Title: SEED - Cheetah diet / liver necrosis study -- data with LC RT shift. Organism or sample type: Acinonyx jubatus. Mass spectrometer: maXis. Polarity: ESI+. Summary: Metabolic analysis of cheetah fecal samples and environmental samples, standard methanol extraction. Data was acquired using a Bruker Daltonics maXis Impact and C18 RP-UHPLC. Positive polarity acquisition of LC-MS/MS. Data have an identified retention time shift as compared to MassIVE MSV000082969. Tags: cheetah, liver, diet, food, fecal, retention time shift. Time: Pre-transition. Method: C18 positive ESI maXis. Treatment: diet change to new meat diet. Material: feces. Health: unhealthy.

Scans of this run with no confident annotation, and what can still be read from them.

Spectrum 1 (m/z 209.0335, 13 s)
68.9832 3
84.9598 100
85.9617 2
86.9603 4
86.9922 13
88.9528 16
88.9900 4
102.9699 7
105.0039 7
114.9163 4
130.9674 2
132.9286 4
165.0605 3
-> Reads as inorganic or metal-containing ion.

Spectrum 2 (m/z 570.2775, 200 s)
70.0655 12 (C4H8N+)
72.0822 8
116.0712 14 (C5H10NO2+)
120.0439 17 (C7H6NO+)
120.0805 5 (C8H10N+)
128.0714 6 (C6H10NO2+)
129.1043 10
157.0959 7
159.0562 5 (C9H7N2O+)
166.0857 5 (C9H12NO2+)
171.0759 6 (C7H11N2O3+)
173.0936 14
177.0636 8
187.1058 13
223.0708 5 (C10H11N2O4+)
256.1660 10 (C12H22N3O3+)
258.1236 6 (C14H16N3O2+)
276.1366 5
292.1301 25 (C14H18N3O4+)
320.1250 100 (C15H18N3O5+)
321.1290 17
322.1383 8
373.1871 5 (C19H25N4O4+)
391.1999 38
392.1974 10 (C23H26N3O3+)
419.1947 18
420.2031 7
534.2552 11 (C25H36N5O8+ loss of 2 H2O)
-> Ion formula probably C25H40N5O10+. This ion alone may not settle the call.

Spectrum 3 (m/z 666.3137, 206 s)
86.0963 12 (C5H12N+)
101.0709 12 (C4H9N2O+)
115.0864 17 (C5H11N2O+)
116.0723 18
129.1040 15
136.0740 14
143.0821 18 (C6H11N2O2+)
173.0926 35 (C7H13N2O3+)
177.0545 100
178.0585 32
189.0879 12
197.1302 17
199.1098 12 (C12H13N3+•)
205.1013 16
213.1205 18
216.0970 17
233.0966 18 (C17H13O+)
242.1539 21 (C16H20NO+)
243.1318 19 (C9H17N5O3+•)
260.1603 19 (C11H22N3O4+)
274.1163 12 (C11H18N2O6+•)
302.1163 12
303.1323 15
310.0988 16
373.1868 17
417.1814 24
488.2537 12
631.3094 19
-> C26H48N7O11S+; most likely C26H47N7O11S as [M+H]+. No structure assigned. Likely class: Carboxylic acids and derivatives. A better scan would help confirm this.

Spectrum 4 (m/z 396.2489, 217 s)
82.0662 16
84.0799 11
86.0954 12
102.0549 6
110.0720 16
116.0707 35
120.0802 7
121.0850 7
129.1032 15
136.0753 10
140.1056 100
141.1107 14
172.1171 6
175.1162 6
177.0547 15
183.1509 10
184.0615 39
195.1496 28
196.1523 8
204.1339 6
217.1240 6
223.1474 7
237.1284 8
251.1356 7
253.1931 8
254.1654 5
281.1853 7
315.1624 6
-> Low-mass fragments fit 136.0753 C8H10NO+, 116.0707 C5H10NO2+, 102.0549 C4H8NO2+.

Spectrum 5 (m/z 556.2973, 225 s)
70.0647 11 (C4H8N+)
84.0812 7 (C5H10N+)
86.0971 14 (C5H12N+)
104.0508 6
115.0867 7 (C5H11N2O+)
116.0703 27 (C5H10NO2+)
120.0811 7 (C8H10N+)
129.1048 16
136.0754 15 (C8H10NO+)
143.0805 8
155.0809 9 (C7H11N2O2+)
167.0796 7
173.0914 13 (C7H13N2O3+)
177.0548 67 (C10H9O3+)
178.0572 7
183.1504 15
199.1102 6
201.1242 6 (C9H17N2O3+)
209.0916 27 (C10H13N2O3+)
213.1232 100 (C10H17N2O3+)
214.1240 8
215.1369 9
227.1031 21 (C10H15N2O4+)
228.1067 6
230.1137 6 (C9H16N3O4+)
245.1327 6 (C19H17+)
263.1415 8
309.0945 6
-> C25H42N5O9+; most likely C25H41N5O9 as [M+H]+. No structure assigned. A better scan would help confirm this.
Candidates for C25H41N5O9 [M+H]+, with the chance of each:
- CC(=O)NC(C(=O)NC(C(=O)NC(C(=O)N1CCCC1C(=O)N1CCCC1C(=O)O)C(C)C)C(C)O)C(C)O (in silico), p=0.19
- other, p=0.81

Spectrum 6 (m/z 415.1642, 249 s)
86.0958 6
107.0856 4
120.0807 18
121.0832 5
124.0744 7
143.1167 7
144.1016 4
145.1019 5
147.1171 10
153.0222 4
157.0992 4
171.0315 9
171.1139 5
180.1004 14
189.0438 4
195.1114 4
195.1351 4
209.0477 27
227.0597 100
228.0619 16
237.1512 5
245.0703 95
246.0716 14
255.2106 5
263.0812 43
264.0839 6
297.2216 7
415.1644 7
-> Low-mass fragments fit 147.1171 C11H15+, 120.0807 C8H10N+.

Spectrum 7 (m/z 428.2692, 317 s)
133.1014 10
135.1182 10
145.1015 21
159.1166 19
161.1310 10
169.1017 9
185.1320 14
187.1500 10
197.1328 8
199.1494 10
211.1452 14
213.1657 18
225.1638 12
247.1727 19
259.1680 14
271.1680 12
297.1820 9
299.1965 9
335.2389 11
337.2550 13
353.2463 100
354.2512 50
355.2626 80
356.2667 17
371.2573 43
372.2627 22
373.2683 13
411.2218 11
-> Low-mass fragments fit 169.1017 C13H13+, 159.1166 C12H15+, 145.1015 C11H13+, 133.1014 C10H13+.

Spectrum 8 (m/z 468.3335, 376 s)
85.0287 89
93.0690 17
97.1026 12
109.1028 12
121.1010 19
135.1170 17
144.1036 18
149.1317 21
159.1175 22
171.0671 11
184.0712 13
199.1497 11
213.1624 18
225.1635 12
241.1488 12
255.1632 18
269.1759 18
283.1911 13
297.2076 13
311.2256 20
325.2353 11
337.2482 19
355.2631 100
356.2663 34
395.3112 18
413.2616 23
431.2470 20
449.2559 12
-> Low-mass fragments fit 135.1170 C10H15+, 121.1010 C9H13+, 85.0287 C4H5O2+.

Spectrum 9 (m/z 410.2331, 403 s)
157.1026 4
171.1154 3
199.1420 3
200.1535 3
209.1340 4
212.1187 5
227.1456 10 (C13H23OS+)
229.1584 11
230.1610 3
323.1851 4
357.2740 3
364.2283 100 (C19H35NNaO2S+ loss of CH2O2)
365.2301 23
366.2339 3
392.2239 7 (C20H35NNaO3S+ loss of H2O)
393.2213 4
-> A weak lead: FA 18:2 amide of taurine, C20H37NO4S, [M+Na]+. This ion alone may not settle the call.

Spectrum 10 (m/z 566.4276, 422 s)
86.0963 22 (C5H12N+)
154.1586 3
199.1809 61 (C11H23N2O+)
200.1844 6
227.1755 100 (C12H23N2O2+)
228.1788 14
267.2445 9
295.2375 8 (C17H31N2O2+)
322.2486 2
340.2599 41 (C18H34N3O3+)
341.2613 12
408.3226 3
425.3487 8 (C23H45N4O3+)
426.3495 4
453.3424 10 (C24H45N4O4+)
454.3464 4
-> Tentatively Viscumamide, CCC(C)C1NC(=O)C(CC(C)C)NC(=O)C(C(C)CC)NC(=O)C(CC(C)C)NC(=O)C(CC(C)C)NC1=O or a related isomer (C30H55N5O5, [M+H]+). Likely class: Carboxylic acids and derivatives.
Candidates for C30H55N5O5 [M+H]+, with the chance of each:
- CC(C)CC1NC(=O)C(CC(C)C)NC(=O)C(CC(C)C)NC(=O)C(CC(C)C)NC(=O)C(CC(C)C)NC1=O, p=0.19
- Viscumamide, CCC(C)C1NC(=O)C(CC(C)C)NC(=O)C(C(C)CC)NC(=O)C(CC(C)C)NC(=O)C(CC(C)C)NC1=O, p=0.13
- Clavatustide C, CCC(C)C1NC(=O)C(CC(C)C)NC(=O)C(CC(C)C)NC(=O)C(CC(C)C)NC(=O)C(C(C)CC)NC1=O, p=0.07
- Cyclo-(L-Ile-Leu-Leu-Leu-Leu), CCC(C)C1NC(=O)C(CC(C)C)NC(=O)C(CC(C)C)NC(=O)C(CC(C)C)NC(=O)C(CC(C)C)NC1=O, p=0.07
- other, p=0.54
